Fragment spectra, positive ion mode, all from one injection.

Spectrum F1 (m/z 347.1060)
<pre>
94.0658 / 6 C6H8N+
118.0656 / 10 C8H8N+
137.0294 / 2
138.0378 / 6 C7H8NS+
138.0551 / 3
148.0762 / 3
150.0550 / 2
152.0533 / 3
162.0547 / 4
164.0711 / 5 C9H10NO2+
165.0790 / 5
180.0114 / 8 C8H6NO2S+
181.0196 / 73
182.0274 / 25 C8H8NO2S+
196.0432 / 100 C9H10NO2S+
197.0465 / 5
329.0963 / 10 C17H17N2O3S+ (loss of H2O)
</pre>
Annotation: Ion C17H19N2O4S+, likely [M+H]+ of C17H18N2O4S; structure open. Estimated probability 0.73. Retention time: 17.9 min.

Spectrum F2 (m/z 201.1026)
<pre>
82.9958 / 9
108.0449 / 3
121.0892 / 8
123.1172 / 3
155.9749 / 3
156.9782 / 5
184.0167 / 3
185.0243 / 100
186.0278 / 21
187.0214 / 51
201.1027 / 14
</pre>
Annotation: Ion formula C12H13N2O+; adduct and structure open. This scan alone may not settle the call. Retention time: 15.6 min.

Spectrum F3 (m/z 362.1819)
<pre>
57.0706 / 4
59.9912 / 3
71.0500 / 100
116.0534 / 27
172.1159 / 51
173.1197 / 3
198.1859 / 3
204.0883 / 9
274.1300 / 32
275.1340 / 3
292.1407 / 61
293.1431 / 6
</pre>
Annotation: Ranked ion formulas (unconfirmed): C17H32NO3S2+ 0.14. Retention time: 17.5 min.

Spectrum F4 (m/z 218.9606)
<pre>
98.0191 / 2
116.9833 / 5 C4H5S2+
130.9990 / 4 C5H7S2+ (loss of C2O2S)
143.0163 / 5 C6H7O2S+ (loss of CS2)
156.9783 / 4
158.9937 / 100 C6H7OS2+ (loss of COS)
159.9970 / 4
174.9883 / 4
176.9504 / 4 C5H5OS3+ (loss of C2H2O)
200.9502 / 15 C7H5OS3+ (loss of H2O)
218.9608 / 41 C7H7O2S3+ precursor
</pre>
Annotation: Tentative composition C7H7O2S3+. Estimated probability 0.67. Retention time: 15.8 min.
Chance of each structure for C7H6O2S3 [M+H]+: CC(=O)c1sc(=S)sc1C(C)=O (in silico), p=0.12 | other, p=0.88

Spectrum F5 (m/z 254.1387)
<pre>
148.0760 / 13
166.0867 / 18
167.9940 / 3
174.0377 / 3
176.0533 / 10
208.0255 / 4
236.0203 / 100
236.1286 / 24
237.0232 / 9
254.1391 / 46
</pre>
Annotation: Ion C13H20NO4+, likely [M+H]+ of C13H19NO4; structure open. Retention time: 18.1 min.

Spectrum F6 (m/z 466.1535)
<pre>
168.0216 / 2
178.0505 / 3
181.0533 / 5 C9H10ClN2+
182.0372 / 83
183.0410 / 5
191.0819 / 3
195.0688 / 37 C10H12ClN2+
315.0901 / 64
316.0932 / 4
328.1220 / 7 C18H19ClN3O+
448.1434 / 100 C25H23ClN3O3+ (loss of H2O)
449.1468 / 13
466.1576 / 3 C25H25ClN3O4+ precursor
</pre>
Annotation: Ion C25H25ClN3O4+, likely [M+H]+ of C25H24ClN3O4; structure open. Class: Benzene and substituted derivatives. Estimated probability 0.81. Retention time: 15.5 min.

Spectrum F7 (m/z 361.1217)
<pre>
71.0500 / 12 C4H7O+
116.0533 / 3
118.0655 / 9 C8H8N+
120.0811 / 2
137.0295 / 2
152.0532 / 5 C8H10NS+
162.0551 / 4 C9H8NO2+
164.0705 / 3
172.1159 / 8
180.0117 / 8 C8H6NO2S+
181.0196 / 73
182.0231 / 4
196.0432 / 100 C9H10NO2S+
197.0461 / 4
274.1301 / 5
292.1404 / 9
</pre>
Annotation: Ion C18H21N2O4S+, likely [M+H]+ of C18H20N2O4S; structure open. Estimated probability 0.84. Retention time: 17.9 min.
Chance of each structure for C18H20N2O4S [M+H]+: CN(C)c1ccc(C(=O)O)cc1Sc1cc(C(=O)O)ccc1N(C)C (in silico), p=0.06 | CN(C)c1cc(C(=O)O)ccc1Sc1ccc(C(=O)O)cc1N(C)C (in silico), p=0.04 | other, p=0.90

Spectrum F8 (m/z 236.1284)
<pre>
134.0600 / 2
148.0760 / 11 C9H10NO+ (loss of C4H8O2)
151.0630 / 5
166.0867 / 74 C9H12NO2+ (loss of C4H6O)
167.0900 / 3
167.9947 / 2
174.0376 / 3
176.0533 / 12
193.1104 / 4
208.0253 / 5
236.1286 / 100 C13H18NO3+ precursor
</pre>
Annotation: Ion C13H18NO3+, likely [M+H]+ of C13H17NO3; structure open. Estimated probability 0.74. Retention time: 17.0 min.
Chance of each structure for C13H17NO3 [M+H]+: CN(C)c1ccc(C(=O)OCC=CCO)cc1 (in silico), p=0.09 | CC(=O)C(C)OC(=O)c1ccc(N(C)C)cc1 (in silico), p=0.03 | other, p=0.88

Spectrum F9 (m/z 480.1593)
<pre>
134.0605 / 8 C8H8NO+
148.0762 / 26 C9H10NO+
150.0919 / 5 C9H12NO+
164.0166 / 7 C8H6NOS+
164.0710 / 3
178.0326 / 25 C9H8NOS+
178.0501 / 7 C9H8NO3+
180.0482 / 8 C9H10NOS+
181.0197 / 6
191.0644 / 5 C10H11N2S+
196.0434 / 7 C9H10NO2S+
297.1235 / 2
311.0855 / 17
329.0963 / 100
330.0993 / 9
347.1070 / 7
418.1573 / 3
462.1505 / 5 C25H24N3O4S+ (loss of H2O)
</pre>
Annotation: Tentative composition C25H26N3O5S+. Estimated probability 0.55. Retention time: 15.8 min.

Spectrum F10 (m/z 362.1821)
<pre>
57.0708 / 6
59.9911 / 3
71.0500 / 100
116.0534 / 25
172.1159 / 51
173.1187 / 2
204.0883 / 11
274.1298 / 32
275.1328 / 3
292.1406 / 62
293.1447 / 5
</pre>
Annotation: Fragments with one fitting formula: 57.0708 C4H9+. Ranked ion formulas (unconfirmed): C17H32NO3S2+ 0.10. Retention time: 16.8 min.

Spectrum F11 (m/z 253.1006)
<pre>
148.0761 / 100 C9H10NO+
149.0796 / 5
166.0866 / 13 C9H12NO2+ (loss of C3H5NS)
167.9941 / 3
176.0533 / 5 C10H10NS+ (loss of C2H7NO2)
208.0253 / 3
236.0204 / 66
236.1286 / 18
</pre>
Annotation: Tentative composition C12H17N2O2S+. This ion alone may not settle the call. Estimated probability 0.74. Retention time: 17.5 min.

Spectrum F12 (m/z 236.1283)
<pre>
148.0760 / 11 C9H10NO+ (loss of C4H8O2)
151.0633 / 12
166.0867 / 100 C9H12NO2+ (loss of C4H6O)
167.0904 / 5
176.0534 / 3
193.1105 / 5
208.0258 / 2
236.1287 / 79 C13H18NO3+ precursor
</pre>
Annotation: Ion C13H18NO3+, likely [M+H]+ of C13H17NO3; structure open. Estimated probability 0.76. Retention time: 17.9 min.
Chance of each structure for C13H17NO3 [M+H]+: CN(C)c1ccc(C(=O)OCC=CCO)cc1 (in silico), p=0.09 | CC(=O)C(C)OC(=O)c1ccc(N(C)C)cc1 (in silico), p=0.03 | other, p=0.88

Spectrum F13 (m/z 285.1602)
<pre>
255.1132 / 6 C15H15N2O2+ (loss of C2H6)
269.1290 / 3
270.1368 / 100
271.1400 / 11
285.1601 / 85 C17H21N2O2+ precursor
</pre>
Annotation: Ion C17H21N2O2+, likely [M+H]+ of C17H20N2O2; structure open. Estimated probability 0.75. Retention time: 15.5 min.

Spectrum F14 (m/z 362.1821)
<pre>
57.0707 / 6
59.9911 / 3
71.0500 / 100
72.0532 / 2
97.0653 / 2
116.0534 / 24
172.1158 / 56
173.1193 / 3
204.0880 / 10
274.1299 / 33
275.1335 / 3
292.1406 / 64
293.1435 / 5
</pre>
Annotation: Fragments with one fitting formula: 57.0707 C4H9+. Ranked ion formulas (unconfirmed): C17H32NO3S2+ 0.10. Retention time: 16.5 min.

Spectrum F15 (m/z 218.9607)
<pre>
98.0191 / 3
116.9833 / 3
130.9989 / 4 C5H7S2+ (loss of C2O2S)
134.9395 / 4 C3H3S3+ (loss of C4H4O2)
143.0165 / 6 C6H7O2S+ (loss of CS2)
156.9781 / 3
158.9937 / 100 C6H7OS2+ (loss of COS)
159.9969 / 3
174.9886 / 4
176.9502 / 6 C5H5OS3+ (loss of C2H2O)
200.9502 / 15 C7H5OS3+ (loss of H2O)
218.9608 / 47 C7H7O2S3+ precursor
</pre>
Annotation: Tentative composition C7H7O2S3+. Estimated probability 0.67. Retention time: 15.2 min.
Chance of each structure for C7H6O2S3 [M+H]+: CC(=O)c1sc(=S)sc1C(C)=O (in silico), p=0.12 | other, p=0.88

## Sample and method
Source given for the study: environmental samples
Sample metadata: material: fracking fluid; method: hydroxyl derivatization
Title: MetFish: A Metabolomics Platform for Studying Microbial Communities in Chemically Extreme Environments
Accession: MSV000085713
